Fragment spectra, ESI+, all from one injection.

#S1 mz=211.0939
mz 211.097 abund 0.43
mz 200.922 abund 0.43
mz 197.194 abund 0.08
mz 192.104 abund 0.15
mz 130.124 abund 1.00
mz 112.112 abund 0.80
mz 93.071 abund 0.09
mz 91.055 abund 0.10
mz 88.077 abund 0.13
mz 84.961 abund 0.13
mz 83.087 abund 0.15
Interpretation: Best ion formula, uncertain: C9H16NaO4+. Another ion of the same compound would help confirm this. Much of the strong signal is not assigned to this ion. Retention 3.0 min.

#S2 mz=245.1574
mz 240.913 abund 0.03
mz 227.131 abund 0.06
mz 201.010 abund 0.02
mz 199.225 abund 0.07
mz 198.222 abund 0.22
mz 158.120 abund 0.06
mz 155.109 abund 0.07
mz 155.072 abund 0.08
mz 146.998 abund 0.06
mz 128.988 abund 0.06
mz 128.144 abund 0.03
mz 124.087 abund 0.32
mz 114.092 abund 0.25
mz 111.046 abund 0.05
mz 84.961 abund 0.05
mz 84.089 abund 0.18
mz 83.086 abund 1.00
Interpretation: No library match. No formula scored well. By mass alone: 155.109 C9H15O2+, 83.086 C6H11+. Retention 5.3 min.

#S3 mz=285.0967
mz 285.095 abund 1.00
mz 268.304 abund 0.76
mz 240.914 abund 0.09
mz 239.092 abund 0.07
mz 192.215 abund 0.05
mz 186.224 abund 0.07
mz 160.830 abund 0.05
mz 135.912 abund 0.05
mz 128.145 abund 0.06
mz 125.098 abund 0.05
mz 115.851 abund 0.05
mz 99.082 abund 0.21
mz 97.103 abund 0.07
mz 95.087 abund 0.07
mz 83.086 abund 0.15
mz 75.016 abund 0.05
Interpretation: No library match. No formula scored well. By mass alone: 125.098 C8H13O+, 97.103 C7H13+, 95.087 C7H11+, 83.086 C6H11+. Retention 5.3 min.

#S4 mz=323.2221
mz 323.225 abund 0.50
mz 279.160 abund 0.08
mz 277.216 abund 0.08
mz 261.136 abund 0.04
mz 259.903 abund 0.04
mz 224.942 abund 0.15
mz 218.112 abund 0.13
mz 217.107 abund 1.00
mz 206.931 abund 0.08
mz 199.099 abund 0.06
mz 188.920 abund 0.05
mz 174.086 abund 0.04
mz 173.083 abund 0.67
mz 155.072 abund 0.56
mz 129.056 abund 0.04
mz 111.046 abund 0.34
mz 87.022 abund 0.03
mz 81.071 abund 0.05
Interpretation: Best ion formula, uncertain: C19H31O4+. Another ion of the same compound would help confirm this. (p = 0.69). Retention 5.8 min.
Peak assignments: 323.225 = C19H31O4+ (precursor); 279.160 = C16H23O4+ (loss of C3H8); 277.216 = C18H29O2+ (loss of CH2O2); 199.099 = C10H15O4+ (loss of C9H16); 173.083 = C8H13O4+ (loss of C11H18); 155.072 = C8H11O3+ (loss of C11H20O); 129.056 = C6H9O3+ (loss of C13H22O); 111.046 = C6H7O2+; 81.071 = C6H9+

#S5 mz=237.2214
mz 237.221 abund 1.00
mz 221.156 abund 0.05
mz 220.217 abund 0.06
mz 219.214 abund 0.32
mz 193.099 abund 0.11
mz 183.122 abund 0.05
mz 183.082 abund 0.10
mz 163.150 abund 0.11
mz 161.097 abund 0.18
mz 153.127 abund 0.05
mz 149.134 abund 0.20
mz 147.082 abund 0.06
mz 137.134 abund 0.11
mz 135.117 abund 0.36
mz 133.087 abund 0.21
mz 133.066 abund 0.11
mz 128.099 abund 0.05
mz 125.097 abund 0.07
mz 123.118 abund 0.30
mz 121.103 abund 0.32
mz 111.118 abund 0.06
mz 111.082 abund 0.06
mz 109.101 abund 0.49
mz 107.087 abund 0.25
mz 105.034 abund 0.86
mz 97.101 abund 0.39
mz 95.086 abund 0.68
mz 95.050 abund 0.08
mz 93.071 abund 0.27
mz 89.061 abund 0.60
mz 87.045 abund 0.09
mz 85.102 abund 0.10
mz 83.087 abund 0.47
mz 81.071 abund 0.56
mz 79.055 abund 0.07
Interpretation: The ion is C16H29O+. (p = 1.00). Retention 7.0 min.
Peak assignments: 237.221 = C16H29O+ (precursor); 219.214 = C16H27+ (loss of H2O); 163.150 = C12H19+ (loss of C4H10O); 153.127 = C10H17O+ (loss of C6H12); 149.134 = C11H17+ (loss of C5H12O); 137.134 = C10H17+ (loss of C6H12O); 135.117 = C10H15+ (loss of C6H14O); 125.097 = C8H13O+ (loss of C8H16); 123.118 = C9H15+ (loss of C7H14O); 121.103 = C9H13+ (loss of C7H16O); 111.118 = C8H15+ (loss of C8H14O); 111.082 = C7H11O+ (loss of C9H18); 109.101 = C8H13+ (loss of C8H16O); 107.087 = C8H11+ (loss of C8H18O); 97.101 = C7H13+ (loss of C9H16O); 95.086 = C7H11+ (loss of C9H18O); 95.050 = C6H7O+ (loss of C10H22); 93.071 = C7H9+ (loss of C9H20O); 85.102 = C6H13+ (loss of C10H16O); 83.087 = C6H11+ (loss of C10H18O); 81.071 = C6H9+ (loss of C10H20O); 79.055 = C6H7+ (loss of C10H22O)

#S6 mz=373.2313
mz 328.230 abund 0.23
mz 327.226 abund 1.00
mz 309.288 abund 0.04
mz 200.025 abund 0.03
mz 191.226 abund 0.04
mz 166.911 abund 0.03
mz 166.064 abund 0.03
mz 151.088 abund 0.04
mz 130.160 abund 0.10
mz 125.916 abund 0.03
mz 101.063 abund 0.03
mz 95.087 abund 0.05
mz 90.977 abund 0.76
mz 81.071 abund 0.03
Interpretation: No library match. No formula scored well. Precursor loses CH2O2 to 327.226. By mass alone: 130.160 C8H20N+. Retention 7.7 min.

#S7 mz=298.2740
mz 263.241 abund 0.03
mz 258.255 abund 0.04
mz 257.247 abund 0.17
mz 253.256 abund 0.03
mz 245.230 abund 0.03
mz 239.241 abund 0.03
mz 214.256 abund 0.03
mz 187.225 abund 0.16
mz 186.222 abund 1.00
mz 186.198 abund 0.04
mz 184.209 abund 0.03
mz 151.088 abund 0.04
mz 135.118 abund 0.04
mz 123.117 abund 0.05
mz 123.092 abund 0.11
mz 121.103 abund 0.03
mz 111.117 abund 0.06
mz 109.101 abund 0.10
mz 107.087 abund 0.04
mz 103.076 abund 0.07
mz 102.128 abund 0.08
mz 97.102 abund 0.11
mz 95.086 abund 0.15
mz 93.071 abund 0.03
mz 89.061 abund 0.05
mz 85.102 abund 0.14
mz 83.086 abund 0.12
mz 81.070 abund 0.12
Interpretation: Ion C18H36NO2+, likely [M+H]+ of C18H35NO2; structure open. (p = 0.76). Retention 8.3 min.
Peak assignments: 257.247 = C16H33O2+ (loss of C2H3N); 186.222 = C12H28N+ (loss of C6H8O2); 123.117 = C9H15+ (loss of C9H21NO2); 111.117 = C8H15+ (loss of C10H21NO2); 109.101 = C8H13+ (loss of C10H23NO2); 103.076 = C5H11O2+ (loss of C13H25N); 102.128 = C6H16N+ (loss of C12H20O2); 97.102 = C7H13+; 95.086 = C7H11+; 85.102 = C6H13+; 83.086 = C6H11+; 81.070 = C6H9+

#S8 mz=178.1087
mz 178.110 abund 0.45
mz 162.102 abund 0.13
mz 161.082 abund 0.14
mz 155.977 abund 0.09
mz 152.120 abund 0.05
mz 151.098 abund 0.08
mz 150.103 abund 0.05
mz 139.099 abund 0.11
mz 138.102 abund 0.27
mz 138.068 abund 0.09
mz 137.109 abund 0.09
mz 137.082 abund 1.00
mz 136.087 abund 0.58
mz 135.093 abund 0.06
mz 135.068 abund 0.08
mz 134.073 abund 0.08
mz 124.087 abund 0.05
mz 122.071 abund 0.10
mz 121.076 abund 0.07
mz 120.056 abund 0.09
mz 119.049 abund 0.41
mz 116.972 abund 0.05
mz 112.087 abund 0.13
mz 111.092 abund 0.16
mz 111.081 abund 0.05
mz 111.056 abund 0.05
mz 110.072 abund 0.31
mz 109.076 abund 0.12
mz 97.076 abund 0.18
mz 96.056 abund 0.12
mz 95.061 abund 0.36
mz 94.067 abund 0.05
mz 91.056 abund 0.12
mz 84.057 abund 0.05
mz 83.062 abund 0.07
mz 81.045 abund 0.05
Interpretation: Best ion formula, uncertain: C7H16NO4+. Possibly formed in the source. Retention 9.1 min.

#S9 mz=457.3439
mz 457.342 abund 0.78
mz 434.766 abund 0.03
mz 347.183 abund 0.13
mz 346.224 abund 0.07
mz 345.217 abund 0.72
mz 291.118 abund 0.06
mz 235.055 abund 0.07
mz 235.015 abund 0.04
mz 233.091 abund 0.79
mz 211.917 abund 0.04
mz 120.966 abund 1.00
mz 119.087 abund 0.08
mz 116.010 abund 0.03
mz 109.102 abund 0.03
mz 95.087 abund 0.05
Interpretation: [M+Na]+ of C24H51O4P, probably Tris(2-ethylhexyl)phosphate, CCCCC(CC)COP(=O)(OCC(CC)CCCC)OCC(CC)CCCC. Class: Organic phosphoric acids and derivatives. (p = 0.82). Retention 9.3 min.
Peak assignments: 457.342 = C24H51NaO4P+ (precursor); 345.217 = C16H35NaO4P+ (loss of C8H16); 233.091 = C8H19NaO4P+; 119.087 = C9H11+; 95.087 = C7H11+
Candidates for C24H51O4P [M+Na]+, with the chance of each: Tris(2-ethylhexyl)phosphate, CCCCC(CC)COP(=O)(OCC(CC)CCCC)OCC(CC)CCCC: 82%; trioctyl phosphate, CCCCCCCCOP(=O)(OCCCCCCCC)OCCCCCCCC: 5%; something else: 13%

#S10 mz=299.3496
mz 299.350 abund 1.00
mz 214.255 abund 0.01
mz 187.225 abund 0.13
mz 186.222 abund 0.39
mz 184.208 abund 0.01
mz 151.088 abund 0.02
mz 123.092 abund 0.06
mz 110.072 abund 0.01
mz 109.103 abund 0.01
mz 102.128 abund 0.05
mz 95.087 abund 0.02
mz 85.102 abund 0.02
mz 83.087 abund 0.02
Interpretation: Best ion formula, uncertain: C20H44N+. The selected precursor is its M+1 isotope peak. (p = 0.74). Retention 9.5 min.

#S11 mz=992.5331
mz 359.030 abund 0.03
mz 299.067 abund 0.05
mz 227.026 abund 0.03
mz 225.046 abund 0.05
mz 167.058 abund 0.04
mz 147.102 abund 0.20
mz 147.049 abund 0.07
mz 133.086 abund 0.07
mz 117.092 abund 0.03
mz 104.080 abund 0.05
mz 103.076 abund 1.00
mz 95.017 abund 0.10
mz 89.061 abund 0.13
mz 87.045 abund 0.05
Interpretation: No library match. No formula scored well. By mass alone: 89.061 C4H9O2+, 87.045 C4H7O2+. Retention 9.9 min.

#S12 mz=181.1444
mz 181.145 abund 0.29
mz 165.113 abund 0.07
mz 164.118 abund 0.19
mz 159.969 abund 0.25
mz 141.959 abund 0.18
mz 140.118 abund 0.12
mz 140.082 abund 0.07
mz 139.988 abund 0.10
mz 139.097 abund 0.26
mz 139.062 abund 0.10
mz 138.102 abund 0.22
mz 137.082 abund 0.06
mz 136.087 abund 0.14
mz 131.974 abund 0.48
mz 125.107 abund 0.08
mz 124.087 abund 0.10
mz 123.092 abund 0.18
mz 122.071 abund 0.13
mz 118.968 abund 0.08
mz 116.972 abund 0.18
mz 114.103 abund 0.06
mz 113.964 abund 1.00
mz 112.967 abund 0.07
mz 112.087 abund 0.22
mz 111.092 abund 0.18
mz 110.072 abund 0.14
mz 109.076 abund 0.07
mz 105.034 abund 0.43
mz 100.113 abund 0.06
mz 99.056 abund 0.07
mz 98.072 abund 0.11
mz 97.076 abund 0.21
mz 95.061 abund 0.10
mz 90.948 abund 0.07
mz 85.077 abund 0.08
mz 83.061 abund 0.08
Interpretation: Best ion formula, uncertain: C9H17N4+. The call may need more than this one scan. Much of the strong signal is not assigned to this ion. Retention 10.0 min.

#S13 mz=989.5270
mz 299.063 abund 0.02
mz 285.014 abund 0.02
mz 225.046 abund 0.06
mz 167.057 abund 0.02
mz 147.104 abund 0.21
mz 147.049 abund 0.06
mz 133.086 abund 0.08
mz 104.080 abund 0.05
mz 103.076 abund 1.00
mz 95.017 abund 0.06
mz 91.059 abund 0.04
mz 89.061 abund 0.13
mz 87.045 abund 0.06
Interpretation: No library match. No formula scored well. By mass alone: 89.061 C4H9O2+, 87.045 C4H7O2+. Retention 10.1 min.

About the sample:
Source: Homo sapiens
MS platform: Q Exactive
Study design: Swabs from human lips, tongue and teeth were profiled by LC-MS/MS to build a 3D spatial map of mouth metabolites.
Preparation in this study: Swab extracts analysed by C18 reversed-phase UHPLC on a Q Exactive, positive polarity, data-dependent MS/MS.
Method: C18 RP-UHPLC, Q Exactive, positive mode
Material: mouth swab
Data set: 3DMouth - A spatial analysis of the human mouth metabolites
Keywords: Human, Swab, Mouth, Teeth
